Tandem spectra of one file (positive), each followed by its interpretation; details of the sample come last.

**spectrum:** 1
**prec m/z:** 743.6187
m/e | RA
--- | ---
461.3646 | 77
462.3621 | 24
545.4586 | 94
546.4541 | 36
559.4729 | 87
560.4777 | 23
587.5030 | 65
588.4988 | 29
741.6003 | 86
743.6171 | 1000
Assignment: Tentative composition C45H84NaO6+. This scan alone may not settle the call. It comes off at 9.9 min.

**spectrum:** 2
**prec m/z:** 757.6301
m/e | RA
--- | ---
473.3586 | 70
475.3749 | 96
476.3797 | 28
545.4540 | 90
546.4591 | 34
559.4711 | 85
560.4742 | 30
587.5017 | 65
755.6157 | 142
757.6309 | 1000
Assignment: Tentative composition C46H86NaO6+. This scan alone may not settle the call. It comes off at 10.5 min.
Assigned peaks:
- 757.6309 = precursor
- 559.4711 = C36H63O4+
- 475.3749 = C28H52NaO4+
- 473.3586 = C28H50NaO4+

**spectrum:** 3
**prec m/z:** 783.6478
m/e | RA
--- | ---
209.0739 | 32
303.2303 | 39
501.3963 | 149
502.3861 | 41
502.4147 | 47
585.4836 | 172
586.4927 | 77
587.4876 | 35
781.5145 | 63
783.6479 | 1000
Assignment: C48H88NaO6+; most likely C48H88O6 as [M+Na]+. No structure assigned. It comes off at 10.8 min.

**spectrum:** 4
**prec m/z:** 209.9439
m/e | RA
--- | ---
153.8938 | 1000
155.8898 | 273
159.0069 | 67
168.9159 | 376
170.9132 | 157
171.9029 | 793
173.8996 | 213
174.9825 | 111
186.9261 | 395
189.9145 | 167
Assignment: Likely inorganic or metal-containing ion. It comes off at 11.4 min.

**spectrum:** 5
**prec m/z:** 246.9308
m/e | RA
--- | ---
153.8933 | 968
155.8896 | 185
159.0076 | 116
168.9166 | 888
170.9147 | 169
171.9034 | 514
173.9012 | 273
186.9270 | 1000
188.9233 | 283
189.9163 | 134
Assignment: Likely inorganic or metal-containing ion. It comes off at 11.6 min.

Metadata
Mass spectrometer: maXis
Method: LC-MS/MS, maXis Q-ToF, positive mode
Run type: standard
Material: synthetic acyl ester mixture with fatty acid C18:1
Project: Synthetic mixtures of acyl esters
